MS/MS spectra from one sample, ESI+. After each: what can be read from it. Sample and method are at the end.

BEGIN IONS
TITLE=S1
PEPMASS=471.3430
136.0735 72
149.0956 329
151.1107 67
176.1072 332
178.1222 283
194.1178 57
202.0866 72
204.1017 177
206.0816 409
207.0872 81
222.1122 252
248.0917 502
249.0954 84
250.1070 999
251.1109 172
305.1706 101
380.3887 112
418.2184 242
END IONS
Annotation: Best ion formula, uncertain: C25H47N2O6+. This ion alone may not settle the call. It comes off at 353 s.
Annotated peaks: 149.0956 C10H13O+; 151.1107 C10H15O+; 176.1072 C11H14NO+; 178.1222 C11H16NO+; 194.1178 C11H16NO2+; 202.0866 C12H12NO2+; 204.1017 C12H14NO2+; 206.0816 C11H12NO3+; 222.1122 C12H16NO3+; 248.0917 C13H14NO4+; 250.1070 C13H16NO4+; 305.1706 C13H25N2O6+ (C12H22 lost)

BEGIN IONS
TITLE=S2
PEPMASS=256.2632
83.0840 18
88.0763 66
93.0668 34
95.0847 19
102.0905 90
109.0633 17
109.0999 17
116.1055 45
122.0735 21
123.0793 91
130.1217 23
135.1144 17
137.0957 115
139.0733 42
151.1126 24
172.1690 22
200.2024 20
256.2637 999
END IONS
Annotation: Likely formula C16H33NO ([M+H]+, ion C16H34NO+). It comes off at 354 s.

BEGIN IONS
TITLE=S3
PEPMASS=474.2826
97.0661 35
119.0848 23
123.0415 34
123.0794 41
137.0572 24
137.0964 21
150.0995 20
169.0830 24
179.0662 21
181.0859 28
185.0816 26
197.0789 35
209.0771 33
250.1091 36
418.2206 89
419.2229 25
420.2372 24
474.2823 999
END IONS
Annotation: Losses from the precursor: C4H8 to 418.2206. Small ions: 137.0964 C9H13O+, 119.0848 C9H11+. No formula scored well. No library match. It comes off at 354 s.

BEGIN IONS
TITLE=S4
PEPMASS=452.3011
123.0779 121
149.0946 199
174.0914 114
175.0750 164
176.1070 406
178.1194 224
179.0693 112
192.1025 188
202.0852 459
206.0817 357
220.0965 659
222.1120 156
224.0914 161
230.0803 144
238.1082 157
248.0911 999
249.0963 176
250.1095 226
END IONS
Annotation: Best ion formula, uncertain: C25H42NO6+. It comes off at 354 s.
Annotated peaks: 149.0946 C10H13O+; 174.0914 C11H12NO+; 175.0750 C11H11O2+; 176.1070 C11H14NO+; 179.0693 C10H11O3+; 192.1025 C11H14NO2+; 202.0852 C12H12NO2+; 206.0817 C11H12NO3+; 220.0965 C12H14NO3+; 222.1120 C12H16NO3+; 224.0914 C11H14NO4+; 230.0803 C13H12NO3+; 238.1082 C12H16NO4+; 248.0911 C13H14NO4+

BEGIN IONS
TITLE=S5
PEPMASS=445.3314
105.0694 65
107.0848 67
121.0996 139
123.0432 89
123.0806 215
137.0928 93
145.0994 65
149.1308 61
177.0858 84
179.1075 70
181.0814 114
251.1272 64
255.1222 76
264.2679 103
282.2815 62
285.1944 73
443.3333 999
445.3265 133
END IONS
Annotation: Best ion formula, uncertain: C28H45O4+. Some main peaks are unassigned, so the spectrum may be mixed. It comes off at 355 s.

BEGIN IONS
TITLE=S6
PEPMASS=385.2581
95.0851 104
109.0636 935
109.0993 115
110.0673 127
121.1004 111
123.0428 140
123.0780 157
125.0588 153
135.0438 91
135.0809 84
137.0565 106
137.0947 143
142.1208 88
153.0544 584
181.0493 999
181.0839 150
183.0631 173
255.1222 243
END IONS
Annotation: Likely formula C21H36O6 ([M+H]+, ion C21H37O6+). It comes off at 358 s.
Candidates for C21H36O6 [M+H]+, with the chance of each: tributyl cyclohexane-1,2,3-tricarboxylate, CCCCOC(=O)C1CCCC(C(=O)OCCCC)C1C(=O)OCCCC 0.11; tributyl cyclohexane-1,2,4-tricarboxylate, CCCCOC(=O)C1CCC(C(=O)OCCCC)C(C(=O)OCCCC)C1 0.07; tributyl cyclohexane-1,3,5-tricarboxylate, CCCCOC(=O)C1CC(C(=O)OCCCC)CC(C(=O)OCCCC)C1 0.04; tris(2-methylpropyl) cyclohexane-1,2,3-tricarboxylate, CC(C)COC(=O)C1CCCC(C(=O)OCC(C)C)C1C(=O)OCC(C)C 0.03; other 0.75
Annotated peaks: 95.0851 C7H11+; 109.0636 C7H9O+; 121.1004 C9H13+; 125.0588 C7H9O2+; 135.0438 C8H7O2+; 135.0809 C9H11O+; 137.0947 C9H13O+; 153.0544 C8H9O3+; 181.0493 C9H9O4+; 255.1222 C13H19O5+ (C8H18O lost)

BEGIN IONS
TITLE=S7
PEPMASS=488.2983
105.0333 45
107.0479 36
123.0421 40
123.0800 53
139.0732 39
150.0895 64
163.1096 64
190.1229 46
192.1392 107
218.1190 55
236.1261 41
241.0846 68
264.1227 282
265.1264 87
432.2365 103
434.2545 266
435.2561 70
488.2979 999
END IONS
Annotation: Best ion formula, uncertain: C26H43NNaO6+. This scan alone may not settle the call. It comes off at 360 s.
Annotated peaks: 105.0333 C7H5O+; 107.0479 C7H7O+; 139.0732 C6H12NaO2+; 150.0895 C7H13NNaO+; 163.1096 C9H16NaO+; 190.1229 C12H16NO+; 264.1227 C14H18NO4+; 432.2365 C22H35NNaO6+ (C4H8 lost); 488.2979 precursor

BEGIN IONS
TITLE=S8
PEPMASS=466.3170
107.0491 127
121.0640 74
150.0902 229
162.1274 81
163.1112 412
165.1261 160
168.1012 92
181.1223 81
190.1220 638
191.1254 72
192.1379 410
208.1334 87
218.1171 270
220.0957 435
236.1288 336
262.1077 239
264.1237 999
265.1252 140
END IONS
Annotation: Best ion formula, uncertain: C26H44NO6+. This scan alone may not settle the call. It comes off at 360 s.
Annotated peaks: 107.0491 C7H7O+; 121.0640 C8H9O+; 150.0902 C9H12NO+; 162.1274 C11H16N+; 163.1112 C11H15O+; 165.1261 C11H17O+; 168.1012 C9H14NO2+; 181.1223 C11H17O2+; 190.1220 C12H16NO+; 192.1379 C12H18NO+; 208.1334 C12H18NO2+; 218.1171 C13H16NO2+; 220.0957 C12H14NO3+; 236.1288 C13H18NO3+; 264.1237 C14H18NO4+

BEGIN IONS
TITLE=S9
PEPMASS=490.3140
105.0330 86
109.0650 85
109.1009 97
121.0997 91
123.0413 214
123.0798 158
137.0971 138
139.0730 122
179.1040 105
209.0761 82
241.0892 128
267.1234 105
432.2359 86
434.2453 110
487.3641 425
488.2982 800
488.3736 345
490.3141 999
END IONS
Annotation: Small ions: 109.1009 C8H13+, 109.0650 C7H9O+. No formula scored well. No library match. It comes off at 362 s.

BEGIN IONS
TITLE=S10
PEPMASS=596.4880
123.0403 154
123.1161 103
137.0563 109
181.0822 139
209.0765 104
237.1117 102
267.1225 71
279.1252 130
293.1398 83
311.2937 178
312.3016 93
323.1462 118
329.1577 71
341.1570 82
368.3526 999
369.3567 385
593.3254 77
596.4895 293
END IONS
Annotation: Best ion formula, uncertain: C35H66NO6+. This scan alone may not settle the call. It comes off at 362 s.
Annotated peaks: 123.1161 C9H15+; 237.1117 C13H17O4+; 267.1225 C14H19O5+; 311.2937 C20H39O2+; 368.3526 C23H46NO2+; 596.4895 precursor

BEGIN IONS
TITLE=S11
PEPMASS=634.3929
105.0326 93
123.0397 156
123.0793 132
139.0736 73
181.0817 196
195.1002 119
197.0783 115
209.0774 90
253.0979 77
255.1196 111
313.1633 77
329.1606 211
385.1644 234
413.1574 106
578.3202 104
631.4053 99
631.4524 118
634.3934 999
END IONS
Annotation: No formula scored well. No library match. It comes off at 364 s.

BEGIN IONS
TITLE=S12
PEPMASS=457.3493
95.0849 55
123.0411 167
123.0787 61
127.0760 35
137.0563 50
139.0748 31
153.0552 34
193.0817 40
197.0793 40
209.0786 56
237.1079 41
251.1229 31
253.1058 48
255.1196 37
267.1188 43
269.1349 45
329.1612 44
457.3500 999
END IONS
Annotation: Small ions: 127.0760 C7H11O2+, 95.0849 C7H11+. No formula scored well. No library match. It comes off at 364 s.

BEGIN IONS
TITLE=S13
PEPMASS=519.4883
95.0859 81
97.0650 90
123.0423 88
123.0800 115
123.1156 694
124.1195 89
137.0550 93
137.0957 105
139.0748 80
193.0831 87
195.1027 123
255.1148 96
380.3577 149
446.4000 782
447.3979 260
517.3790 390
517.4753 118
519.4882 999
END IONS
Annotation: Likely formula C33H62N2O2 ([M+H]+, ion C33H63N2O2+). This scan alone may not settle the call. It comes off at 370 s.
Candidates for C33H62N2O2 [M+H]+, with the chance of each: CCCCCCCCCCCCCCCCCCCCC1CC(=O)N(C2CC(C)(C)NC(C)(C)C2)C1=O (in silico) 0.13; other 0.87
Annotated peaks: 95.0859 C7H11+; 97.0650 C6H9O+; 123.1156 C9H15+; 137.0957 C9H13O+; 139.0748 C8H11O2+; 446.4000 C29H52NO2+ (C4H11N lost); 519.4882 precursor

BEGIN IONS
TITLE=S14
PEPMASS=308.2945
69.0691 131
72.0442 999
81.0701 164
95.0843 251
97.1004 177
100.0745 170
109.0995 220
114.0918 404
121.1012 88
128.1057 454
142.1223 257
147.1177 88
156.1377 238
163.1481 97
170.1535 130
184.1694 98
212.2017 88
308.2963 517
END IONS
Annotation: A weak lead: FA 18:2 amide of dimethylamine, C20H37NO, [M+H]+. It comes off at 373 s.
Annotated peaks: 69.0691 C5H9+; 72.0442 C3H6NO+; 81.0701 C6H9+; 95.0843 C7H11+; 97.1004 C7H13+; 100.0745 C5H10NO+; 114.0918 C6H12NO+ (C14H26 lost); 121.1012 C9H13+ (C11H25NO lost); 128.1057 C7H14NO+ (C13H24 lost); 142.1223 C8H16NO+ (C12H22 lost); 156.1377 C9H18NO+ (C11H20 lost); 163.1481 C12H19+ (C8H19NO lost); 170.1535 C10H20NO+ (C10H18 lost); 184.1694 C11H22NO+ (C9H16 lost); 212.2017 C13H26NO+ (C7H12 lost); 308.2963 precursor

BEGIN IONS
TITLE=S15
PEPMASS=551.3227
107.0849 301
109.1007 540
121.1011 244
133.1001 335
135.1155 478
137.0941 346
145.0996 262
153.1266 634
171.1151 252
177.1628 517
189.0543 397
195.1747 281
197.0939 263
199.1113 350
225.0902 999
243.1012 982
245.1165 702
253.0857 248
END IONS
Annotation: Best ion formula, uncertain: C30H47O9+. It comes off at 373 s.
Annotated peaks: 107.0849 C8H11+; 109.1007 C8H13+; 121.1011 C9H13+; 133.1001 C10H13+; 135.1155 C10H15+; 145.0996 C11H13+; 153.1266 C10H17O+; 171.1151 C13H15+; 177.1628 C13H21+; 189.0543 C11H9O3+; 195.1747 C13H23O+; 199.1113 C14H15O+; 225.0902 C15H13O2+; 243.1012 C15H15O3+; 245.1165 C15H17O3+; 253.0857 C16H13O3+

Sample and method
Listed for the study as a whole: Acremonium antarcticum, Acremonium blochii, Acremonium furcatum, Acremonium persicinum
Instrument: impact HD
Preparation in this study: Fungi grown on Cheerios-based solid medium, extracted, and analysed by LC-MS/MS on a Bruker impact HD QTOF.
Material: fungal culture extract
Medium: Cheerios-based medium
Dataset: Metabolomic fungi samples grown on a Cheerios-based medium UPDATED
